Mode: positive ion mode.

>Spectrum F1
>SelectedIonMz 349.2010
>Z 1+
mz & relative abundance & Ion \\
349.2014 & 100 & precursor \\
331.1915 & 83 &  \\
303.1956 & 55 & C19H27O3+ loss of CH2O2 \\
109.1012 & 53 & C8H13+ \\
107.0855 & 52 & C8H11+ \\
313.1801 & 50 & C20H25O3+ loss of 2 H2O \\
285.1852 & 49 & C19H25O2+ loss of CH2O2 + H2O \\
95.0855 & 42 & C7H11+ \\
119.0855 & 38 & C9H11+ \\
81.0700 & 33 & C6H9+ \\
Interpretation: Likely formula C20H28O5 ([M+H]+, ion C20H29O5+). Retention 8.4 min.

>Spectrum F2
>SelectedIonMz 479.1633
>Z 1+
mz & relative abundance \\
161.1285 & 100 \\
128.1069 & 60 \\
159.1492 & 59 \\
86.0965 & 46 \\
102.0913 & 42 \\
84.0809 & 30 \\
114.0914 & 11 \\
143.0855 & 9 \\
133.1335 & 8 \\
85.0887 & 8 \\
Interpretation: Small ions: 161.1285 C7H17N2O2+, 159.1492 C8H19N2O+, 143.0855 C11H11+, 133.1335 C6H17N2O+, 128.1069 C7H14NO+, 114.0914 C6H12NO+, 102.0913 C5H12NO+, 86.0965 C5H12N+, 84.0809 C5H10N+. Ranked ion formulas (unconfirmed): C26H27N2O5S+ (score 0.42, explains 97%). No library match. Retention 8.4 min.

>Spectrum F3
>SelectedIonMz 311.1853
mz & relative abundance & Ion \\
293.1746 & 100 & C17H25O4+ loss of H2O \\
265.1797 & 99 & C16H25O3+ loss of CH2O2 \\
167.1066 & 46 & C10H15O2+ \\
209.1170 & 26 & C12H17O3+ \\
183.1015 & 21 & C10H15O3+ \\
237.1117 & 16 & C13H17O4+ loss of C4H10O \\
311.1866 & 16 & precursor \\
116.0705 & 14 &  \\
139.1115 & 9 & C9H15O+ \\
123.0803 & 7 &  \\
Interpretation: The ion is C17H27O5+. This scan alone may not settle the call. Retention 8.5 min.

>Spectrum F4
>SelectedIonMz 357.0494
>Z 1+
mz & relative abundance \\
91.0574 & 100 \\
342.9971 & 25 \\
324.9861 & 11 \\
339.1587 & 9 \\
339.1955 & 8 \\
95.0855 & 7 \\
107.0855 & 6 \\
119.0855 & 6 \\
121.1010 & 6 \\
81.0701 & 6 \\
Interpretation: Small ions: 119.0855 C9H11+, 107.0855 C8H11+, 95.0855 C7H11+, 81.0701 C6H9+. Ranked ion formulas (unconfirmed): C15H18ClN2O2S2+ (score 0.11, explains 68%). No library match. Retention 8.5 min.

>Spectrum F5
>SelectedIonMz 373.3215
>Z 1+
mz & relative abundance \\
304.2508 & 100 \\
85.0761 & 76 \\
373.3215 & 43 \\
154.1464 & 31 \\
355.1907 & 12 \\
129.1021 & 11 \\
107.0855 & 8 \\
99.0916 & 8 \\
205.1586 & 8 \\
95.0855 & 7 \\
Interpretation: Ranked ion formulas (unconfirmed): C24H41N2O+ (score 0.60, explains 88%). If right, neutral C24H40N2O, [M+H]+. Under C24H41N2O+: assigned ions: 205.1586 C14H21O+, 129.1021 C6H13N2O+, 107.0855 C8H11+, 99.0916 C5H11N2+, 95.0855 C7H11+, 85.0761 C4H9N2+. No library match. Retention 8.5 min.

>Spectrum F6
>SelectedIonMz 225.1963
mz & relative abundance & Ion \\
225.1963 & 100 & precursor \\
100.1122 & 38 & C6H14N+ \\
123.0805 & 9 &  \\
143.1180 & 8 & C7H15N2O+ loss of C6H10 \\
179.1431 & 7 & C12H19O+ loss of CH6N2 \\
83.0857 & 6 & C6H11+ \\
207.1380 & 6 &  \\
109.0649 & 6 & C7H9O+ \\
107.0856 & 6 & C8H11+ \\
165.1276 & 4 & C11H17O+ loss of C2H8N2 \\
Interpretation: Tentatively Dicyclohexylurea, O=C(NC1CCCCC1)NC1CCCCC1 (C13H24N2O, [M+H]+). Retention 8.5 min.
Chance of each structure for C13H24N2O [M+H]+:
  Dicyclohexylurea, O=C(NC1CCCCC1)NC1CCCCC1: 0.69
  none of these: 0.31

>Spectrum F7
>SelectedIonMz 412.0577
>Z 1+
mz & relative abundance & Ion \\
412.0573 & 100 & precursor \\
392.0512 & 19 & C17H12F2N3O4S+ loss of HF \\
333.0845 & 13 & C17H12F3N2O2+ loss of HNO2S \\
313.0783 & 3 &  \\
331.0688 & 2 & C17H10F3N2O2+ loss of H3NO2S \\
332.0765 & 2 & C17H11F3N2O2+• \\
109.1012 & 2 &  \\
361.0266 & 1 &  \\
318.0614 & 1 &  \\
107.0856 & 1 & C8H11+ \\
Interpretation: [M+H]+ of C17H12F3N3O4S; a weak lead is Carboxylic acid celecoxib, NS(=O)(=O)c1ccc(-n2nc(C(F)(F)F)cc2-c2ccc(C(=O)O)cc2)cc1 or something close to it. Retention 8.6 min.
Chance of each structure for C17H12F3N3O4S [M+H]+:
  Carboxylic acid celecoxib, NS(=O)(=O)c1ccc(-n2nc(C(F)(F)F)cc2-c2ccc(C(=O)O)cc2)cc1: 0.42
  none of these: 0.58

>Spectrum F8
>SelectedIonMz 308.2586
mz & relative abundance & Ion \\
104.0706 & 100 & C4H10NO2+ \\
95.0855 & 86 & C7H11+ \\
109.1013 & 74 & C8H13+ \\
81.0701 & 68 & C6H9+ \\
291.1589 & 50 &  \\
135.0804 & 49 & C9H11O+ \\
273.1848 & 46 &  \\
107.0855 & 43 & C8H11+ \\
149.1324 & 42 & C11H17+ \\
291.1955 & 41 &  \\
Interpretation: Likely formula C19H33NO2 ([M+H]+, ion C19H34NO2+). Class: Prenol lipids. Retention 8.6 min.
Chance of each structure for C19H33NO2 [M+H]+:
  CC(C)=CCCC(C)=CCCC(C)=CCOC(=O)CCCN (in silico): 0.06
  CC(C)=CCCC(C)=CCCC(C)=CCOC(=O)NC(C)C: 0.04
  CC(C)=CCCC(C)=CCCC(C)=CCNCCCC(=O)O (in silico): 0.03
  none of these: 0.87

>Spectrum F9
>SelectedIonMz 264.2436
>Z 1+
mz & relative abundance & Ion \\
264.2433 & 100 & precursor \\
196.1806 & 36 & C11H22N3+ loss of C5H8 \\
128.1181 & 30 & C6H14N3+ \\
246.1565 & 3 &  \\
247.1328 & 2 &  \\
218.1601 & 1 &  \\
201.1271 & 1 &  \\
232.1337 & 1 &  \\
204.1094 & 1 &  \\
204.1457 & 1 &  \\
Interpretation: Likely formula C16H29N3 ([M+H]+, ion C16H30N3+). Retention 8.8 min.
Chance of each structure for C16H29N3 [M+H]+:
  1,2,3-tris(3-methylbut-2-enyl)guanidine, CC(C)=CCN=C(NCC=C(C)C)NCC=C(C)C: 0.21
  CC(C)=CCNC(=N)N(CC=C(C)C)CC=C(C)C (in silico): 0.13
  none of these: 0.66

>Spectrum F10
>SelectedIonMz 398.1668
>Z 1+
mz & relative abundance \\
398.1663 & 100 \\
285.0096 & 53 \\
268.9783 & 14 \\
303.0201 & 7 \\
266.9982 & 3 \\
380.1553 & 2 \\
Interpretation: Reads as siloxane background ion. Retention 8.8 min.

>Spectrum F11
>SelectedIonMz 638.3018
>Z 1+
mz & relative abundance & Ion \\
155.0701 & 100 & C8H11O3+ \\
87.0441 & 23 & C4H7O2+ \\
259.1174 & 22 & C12H19O6+ \\
173.0807 & 18 & C8H13O4+ \\
241.1068 & 14 & C12H17O5+ \\
345.1542 & 13 & C16H25O8+ \\
191.0912 & 7 & C8H15O5+ \\
277.1279 & 5 & C12H21O7+ \\
363.1647 & 4 & C16H27O9+ \\
105.0545 & 4 &  \\
Interpretation: Likely CC(O)CC(=O)OC(C)CC(=O)OC(C)CC(=O)OC(C)CC(=O)OC(C)CC(=O)OC(C)CC(=O)OC(C)CC(=O)O (C28H44O15, [M+NH4]+). Class: Carboxylic acids and derivatives. Retention 8.8 min.
Chance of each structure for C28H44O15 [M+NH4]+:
  CC(O)CC(=O)OC(C)CC(=O)OC(C)CC(=O)OC(C)CC(=O)OC(C)CC(=O)OC(C)CC(=O)OC(C)CC(=O)O: 0.75
  none of these: 0.25

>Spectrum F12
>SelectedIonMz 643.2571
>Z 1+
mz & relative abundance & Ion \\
643.2567 & 100 & precursor \\
281.0994 & 46 & C12H18NaO6+ \\
367.1362 & 29 & C16H24NaO8+ \\
195.0626 & 27 & C8H12NaO4+ \\
385.1469 & 15 & C16H26NaO9+ \\
453.1727 & 15 & C20H30NaO10+ \\
299.1099 & 13 & C12H20NaO7+ \\
213.0732 & 10 & C8H14NaO5+ \\
539.2089 & 8 & C24H36NaO12+ \\
471.1834 & 8 & C20H32NaO11+ \\
Interpretation: Likely CC(O)CC(=O)OC(C)CC(=O)OC(C)CC(=O)OC(C)CC(=O)OC(C)CC(=O)OC(C)CC(=O)OC(C)CC(=O)O (C28H44O15, [M+Na]+). Class: Carboxylic acids and derivatives. Retention 8.8 min.
Chance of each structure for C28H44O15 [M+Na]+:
  CC(O)CC(=O)OC(C)CC(=O)OC(C)CC(=O)OC(C)CC(=O)OC(C)CC(=O)OC(C)CC(=O)OC(C)CC(=O)O: 0.80
  none of these: 0.20

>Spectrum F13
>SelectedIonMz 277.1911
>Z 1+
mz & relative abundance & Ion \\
148.0755 & 100 & C9H10NO+ \\
184.1330 & 83 & C10H18NO2+ loss of C6H7N \\
95.0854 & 44 & C7H11+ \\
130.0650 & 30 & C9H8N+ \\
142.1225 & 26 & C8H16NO+ \\
259.1691 & 12 &  \\
121.1011 & 12 &  \\
133.1010 & 11 & C10H13+ \\
107.0854 & 11 & C8H11+ \\
159.1168 & 11 & C12H15+ \\
Interpretation: Likely formula C16H24N2O2 ([M+H]+, ion C16H25N2O2+). Retention 8.9 min.

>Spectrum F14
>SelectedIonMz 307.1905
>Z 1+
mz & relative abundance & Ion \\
289.2164 & 100 &  \\
229.1224 & 84 & C15H17O2+ loss of C3H10O2 \\
233.0808 & 36 &  \\
261.1485 & 33 & C16H21O3+ loss of C2H6O \\
109.1012 & 22 & C8H13+ \\
205.0858 & 21 & C12H13O3+ \\
289.1804 & 20 & C18H25O3+ loss of H2O \\
109.0648 & 20 & C7H9O+ \\
261.2214 & 19 &  \\
307.1891 & 18 & precursor \\
Interpretation: The ion is C18H27O4+. Retention 8.9 min.

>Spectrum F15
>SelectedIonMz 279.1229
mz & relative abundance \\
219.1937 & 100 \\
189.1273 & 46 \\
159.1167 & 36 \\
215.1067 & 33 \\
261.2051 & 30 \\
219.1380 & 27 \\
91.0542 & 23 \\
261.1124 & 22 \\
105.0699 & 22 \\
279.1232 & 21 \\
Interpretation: Precursor loses H2O to 261.1124, CH2O2 + H2O to 215.1067. Small ions: 159.1167 C12H15+, 105.0699 C8H9+, 91.0542 C7H7+. No formula scored well. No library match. Retention 8.9 min.

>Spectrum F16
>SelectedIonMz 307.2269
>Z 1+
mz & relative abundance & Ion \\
229.1224 & 100 &  \\
289.2162 & 82 & C19H29O2+ loss of H2O \\
233.0808 & 39 &  \\
261.1486 & 37 &  \\
205.0860 & 24 &  \\
289.1803 & 23 &  \\
307.2269 & 22 & precursor \\
109.1011 & 20 & C8H13+ \\
247.1328 & 17 &  \\
107.0856 & 16 & C8H11+ \\
Interpretation: The ion is C19H31O3+. Retention 8.9 min.

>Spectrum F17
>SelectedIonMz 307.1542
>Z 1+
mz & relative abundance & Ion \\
307.1547 & 100 & precursor \\
229.1226 & 37 & C15H17O2+ loss of C2H6O3 \\
289.2167 & 27 &  \\
261.1490 & 16 & C16H21O3+ loss of CH2O2 \\
289.1805 & 15 &  \\
233.0809 & 14 & C13H13O4+ loss of C4H10O \\
109.1012 & 11 & C8H13+ \\
107.0856 & 9 & C8H11+ \\
205.0859 & 9 & C12H13O3+ \\
109.0648 & 8 & C7H9O+ \\
Interpretation: Likely formula C17H22O5 ([M+H]+, ion C17H23O5+). Retention 8.9 min.

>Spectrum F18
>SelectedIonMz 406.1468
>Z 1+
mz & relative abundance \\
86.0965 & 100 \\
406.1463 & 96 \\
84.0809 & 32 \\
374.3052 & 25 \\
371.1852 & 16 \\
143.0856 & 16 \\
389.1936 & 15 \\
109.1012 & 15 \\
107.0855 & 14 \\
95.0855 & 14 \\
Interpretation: Small ions: 143.0856 C11H11+, 109.1012 C8H13+, 107.0855 C8H11+, 95.0855 C7H11+, 86.0965 C5H12N+, 84.0809 C5H10N+. No formula scored well. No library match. Retention 9.0 min.

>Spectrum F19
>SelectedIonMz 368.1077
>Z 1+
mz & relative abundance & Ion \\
368.1076 & 100 & precursor \\
261.0908 & 29 & C10H17N2O4S+ \\
290.1298 & 28 & C15H17FN3O2+ loss of CH2O2S \\
274.0985 & 14 & C14H13FN3O2+ loss of C2H6O2S \\
217.1013 & 7 &  \\
289.1218 & 5 & C15H16FN3O2+• \\
333.2059 & 5 &  \\
202.0773 & 4 & C11H9FN3+ \\
315.1948 & 3 &  \\
287.2005 & 3 &  \\
Interpretation: [M+H]+ of C16H18FN3O4S; a weak lead is CC(C)c1nc(N(C)S(C)(=O)=O)nc(-c2ccc(F)cc2)c1C(=O)O or something close to it. Retention 9.0 min.
Chance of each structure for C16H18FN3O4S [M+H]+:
  CC(C)c1nc(N(C)S(C)(=O)=O)nc(-c2ccc(F)cc2)c1C(=O)O: 0.28
  none of these: 0.72

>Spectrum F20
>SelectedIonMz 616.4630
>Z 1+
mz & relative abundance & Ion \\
117.0910 & 100 & C6H13O2+ \\
175.1328 & 39 & C9H19O3+ \\
115.0753 & 19 & C6H11O2+ \\
233.1749 & 16 & C12H25O4+ \\
97.0647 & 6 & C6H9O+ \\
99.0805 & 6 & C6H11O+ \\
236.1485 & 5 & C10H22NO5+ \\
101.0960 & 4 & C6H13O+ \\
291.2171 & 4 &  \\
107.0855 & 4 &  \\
Interpretation: Tentatively PPG (10), CC(O)COC(C)COC(C)COC(C)COC(C)COC(C)COC(C)COC(C)COC(C)COC(C)CO (C30H62O11, [M+NH4]+). Retention 9.1 min.
Chance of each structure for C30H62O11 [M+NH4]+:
  PPG (10), CC(O)COC(C)COC(C)COC(C)COC(C)COC(C)COC(C)COC(C)COC(C)COC(C)CO: 0.67
  CC(O)COC(C)COC(C)COC(C)COC(C)COCC(C)OCC(C)OCC(C)OCC(C)OCC(C)O: 0.07
  none of these: 0.26

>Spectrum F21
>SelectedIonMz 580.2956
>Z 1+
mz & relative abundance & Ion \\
83.0493 & 100 & C5H7O+ \\
169.0858 & 40 & C9H13O3+ \\
155.0703 & 38 & C8H11O3+ \\
101.0597 & 33 & C5H9O2+ \\
87.0441 & 22 & C4H7O2+ \\
109.0648 & 12 & C7H9O+ \\
119.0854 & 12 & C9H11+ \\
173.0808 & 11 & C8H13O4+ \\
95.0856 & 10 & C7H11+ \\
121.1011 & 10 &  \\
Interpretation: Likely formula C26H42O13 ([M+NH4]+, ion C26H46NO13+). Retention 9.2 min.

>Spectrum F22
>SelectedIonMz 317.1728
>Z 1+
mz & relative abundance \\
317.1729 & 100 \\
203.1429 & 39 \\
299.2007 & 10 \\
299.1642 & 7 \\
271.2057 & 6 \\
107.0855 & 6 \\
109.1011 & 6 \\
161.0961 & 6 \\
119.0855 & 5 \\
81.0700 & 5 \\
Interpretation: Small ions: 119.0855 C9H11+, 109.1011 C8H13+, 107.0855 C8H11+, 81.0700 C6H9+. Ranked ion formulas (unconfirmed): C17H26NaO4+ (score 0.11, explains 79%). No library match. Retention 9.2 min.

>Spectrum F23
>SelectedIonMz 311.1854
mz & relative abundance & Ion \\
209.1171 & 100 & C12H17O3+ \\
237.1120 & 78 & C13H17O4+ loss of C4H10O \\
255.1225 & 15 & C13H19O5+ loss of C4H8 \\
153.0545 & 10 & C8H9O3+ \\
293.1746 & 6 & C17H25O4+ loss of H2O \\
311.1854 & 5 & precursor \\
181.0494 & 5 & C9H9O4+ \\
191.1065 & 5 & C12H15O2+ \\
111.0440 & 5 & C6H7O2+ \\
181.1221 & 3 &  \\
Interpretation: Likely formula C17H26O5 ([M+H]+, ion C17H27O5+). Retention 9.3 min.

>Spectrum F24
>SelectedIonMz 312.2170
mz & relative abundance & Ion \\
116.0706 & 100 & C5H10NO2+ \\
294.2066 & 47 & C17H28NO3+ loss of H2O \\
210.1206 & 31 &  \\
238.1156 & 30 &  \\
312.2187 & 18 & precursor \\
114.0550 & 14 & C5H8NO2+ \\
209.1172 & 13 & C12H17O3+ \\
95.0855 & 13 & C7H11+ \\
149.0233 & 11 & C8H5O3+ \\
237.1122 & 10 &  \\
Interpretation: Likely formula C17H29NO4 ([M+H]+, ion C17H30NO4+). Class: Carboxylic acids and derivatives. Retention 9.3 min.

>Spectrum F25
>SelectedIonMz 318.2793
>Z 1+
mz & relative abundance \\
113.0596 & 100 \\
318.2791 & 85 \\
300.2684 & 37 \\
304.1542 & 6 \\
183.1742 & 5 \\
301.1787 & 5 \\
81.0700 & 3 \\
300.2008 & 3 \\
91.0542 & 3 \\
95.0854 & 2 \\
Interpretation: The ion is C21H36NO+. Retention 9.4 min.

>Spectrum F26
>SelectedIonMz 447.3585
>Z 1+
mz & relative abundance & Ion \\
131.1179 & 100 & C6H15N2O+ \\
114.0914 & 92 & C6H12NO+ \\
403.3682 & 65 & C26H47N2O+ loss of CO2 \\
95.0856 & 49 & C7H11+ \\
199.1803 & 47 & C11H23N2O+ \\
81.0700 & 42 & C6H9+ \\
109.1012 & 41 & C8H13+ \\
447.3602 & 39 & precursor \\
107.0855 & 37 & C8H11+ \\
121.1012 & 35 &  \\
Interpretation: Likely formula C27H46N2O3 ([M+H]+, ion C27H47N2O3+). Retention 9.5 min.

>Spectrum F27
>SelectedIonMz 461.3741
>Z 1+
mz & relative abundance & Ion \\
461.3738 & 100 & precursor \\
189.1233 & 73 & C8H17N2O3+ \\
257.1859 & 47 & C13H25N2O3+ \\
172.0967 & 40 & C8H14NO3+ \\
81.0700 & 21 & C6H9+ \\
95.0855 & 21 & C7H11+ \\
154.0861 & 17 & C8H12NO2+ \\
109.1012 & 16 & C8H13+ \\
171.1131 & 14 & C8H15N2O2+ \\
107.0855 & 13 & C8H11+ \\
Interpretation: Likely formula C28H48N2O3 ([M+H]+, ion C28H49N2O3+). Retention 9.5 min.

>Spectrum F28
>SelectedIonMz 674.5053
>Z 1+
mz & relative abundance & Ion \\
117.0910 & 100 & C6H13O2+ \\
175.1329 & 41 & C9H19O3+ \\
115.0754 & 14 & C6H11O2+ \\
233.1749 & 14 & C12H25O4+ \\
99.0805 & 6 & C6H11O+ \\
101.0961 & 4 & C6H13O+ \\
291.2165 & 3 &  \\
97.0649 & 3 &  \\
447.3484 & 2 &  \\
109.0647 & 2 &  \\
Interpretation: Likely PPG (11), CC(O)COC(C)COC(C)COC(C)COC(C)COC(C)COC(C)COC(C)COC(C)COC(C)COC(C)CO (C33H68O12, [M+NH4]+). Retention 9.5 min.
Chance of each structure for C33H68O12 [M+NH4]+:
  PPG (11), CC(O)COC(C)COC(C)COC(C)COC(C)COC(C)COC(C)COC(C)COC(C)COC(C)COC(C)CO: 0.71
  none of these: 0.29

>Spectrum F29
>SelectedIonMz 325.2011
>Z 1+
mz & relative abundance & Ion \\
293.1747 & 100 & C17H25O4+ loss of CH4O \\
265.1798 & 79 & C16H25O3+ loss of C2H4O2 \\
167.1067 & 41 & C10H15O2+ \\
286.0100 & 25 &  \\
209.1170 & 17 & C12H17O3+ \\
325.2010 & 17 & precursor \\
237.1114 & 12 & C13H17O4+ loss of C5H12O \\
95.0855 & 11 & C7H11+ \\
269.9788 & 11 &  \\
121.1011 & 10 &  \\
Interpretation: Likely formula C18H28O5 ([M+H]+, ion C18H29O5+). Retention 9.6 min.

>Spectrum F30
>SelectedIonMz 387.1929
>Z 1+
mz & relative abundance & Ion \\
331.1305 & 100 & C17H24KO4+ loss of C4H8 \\
175.0154 & 50 & C8H8KO2+ \\
369.2053 & 24 &  \\
109.1011 & 24 & C8H13+ \\
107.0857 & 23 & C8H11+ \\
95.0855 & 22 & C7H11+ \\
133.1012 & 21 & C10H13+ \\
119.0855 & 20 & C9H11+ \\
121.1012 & 20 &  \\
83.0492 & 18 & C5H7O+ \\
Interpretation: Tentative composition C21H32KO4+. Retention 9.6 min.

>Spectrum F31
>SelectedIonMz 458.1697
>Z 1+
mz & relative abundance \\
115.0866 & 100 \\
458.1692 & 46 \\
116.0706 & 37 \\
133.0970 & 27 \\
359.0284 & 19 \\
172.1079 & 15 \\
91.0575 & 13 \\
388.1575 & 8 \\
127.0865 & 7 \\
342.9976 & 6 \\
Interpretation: Reads as siloxane background ion. This scan alone may not settle the call. Retention 9.6 min.

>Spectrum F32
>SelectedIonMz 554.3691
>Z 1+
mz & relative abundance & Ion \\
145.0607 & 100 &  \\
451.3054 & 85 & C26H43O6+ \\
554.3704 & 59 & precursor \\
495.2951 & 55 & C27H43O8+ loss of C3H9N \\
413.3009 & 41 &  \\
186.0161 & 22 & C7H6O6+• \\
319.2265 & 21 & C20H31O3+ \\
116.0342 & 16 & C4H6NO3+ \\
395.2905 & 13 &  \\
88.0394 & 12 & C3H6NO2+ \\
Interpretation: Tentative composition C30H52NO8+. This spectrum alone may not be enough to confirm it. Retention 9.6 min.

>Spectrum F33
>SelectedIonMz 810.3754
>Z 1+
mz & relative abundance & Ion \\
155.0702 & 100 & C8H11O3+ \\
241.1069 & 15 & C12H17O5+ \\
259.1174 & 15 & C12H19O6+ \\
345.1546 & 12 & C16H25O8+ \\
87.0441 & 12 & C4H7O2+ \\
173.0808 & 12 & C8H13O4+ \\
431.1913 & 4 &  \\
327.1426 & 4 &  \\
277.1284 & 3 &  \\
191.0915 & 3 &  \\
Interpretation: Likely CC(O)CC(=O)OC(C)CC(=O)OC(C)CC(=O)OC(C)CC(=O)OC(C)CC(=O)OC(C)CC(=O)OC(C)CC(=O)OC(C)CC(=O)OC(C)CC(=O)O (C36H56O19, [M+NH4]+). Class: Carboxylic acids and derivatives. Retention 9.7 min.
Chance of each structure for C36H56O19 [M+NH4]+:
  CC(O)CC(=O)OC(C)CC(=O)OC(C)CC(=O)OC(C)CC(=O)OC(C)CC(=O)OC(C)CC(=O)OC(C)CC(=O)OC(C)CC(=O)OC(C)CC(=O)O: 0.75
  none of these: 0.25

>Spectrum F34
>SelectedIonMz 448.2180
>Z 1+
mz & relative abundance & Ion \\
155.0702 & 100 & C8H11O3+ \\
413.2323 & 24 &  \\
95.0855 & 22 & C7H11+ \\
81.0701 & 18 & C6H9+ \\
107.0855 & 18 & C8H11+ \\
109.1012 & 17 & C8H13+ \\
121.1009 & 17 &  \\
431.2485 & 16 &  \\
93.0697 & 14 & C7H9+ \\
241.1053 & 14 &  \\
Interpretation: Likely formula C20H30O10 ([M+NH4]+, ion C20H34NO10+). This scan alone may not settle the call. Retention 9.7 min.
Chance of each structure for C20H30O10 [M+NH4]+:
  CC1CC(=O)OC(C)CC(=O)OC(C)CC(=O)OC(C)CC(=O)OC(C)CC(=O)O1: 0.38
  none of these: 0.62

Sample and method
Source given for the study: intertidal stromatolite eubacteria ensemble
Acquired on: Q Exactive
Material: pool water (dissolved organic matter)
Setting: stromatolite barrage pool
Site: S6
Method: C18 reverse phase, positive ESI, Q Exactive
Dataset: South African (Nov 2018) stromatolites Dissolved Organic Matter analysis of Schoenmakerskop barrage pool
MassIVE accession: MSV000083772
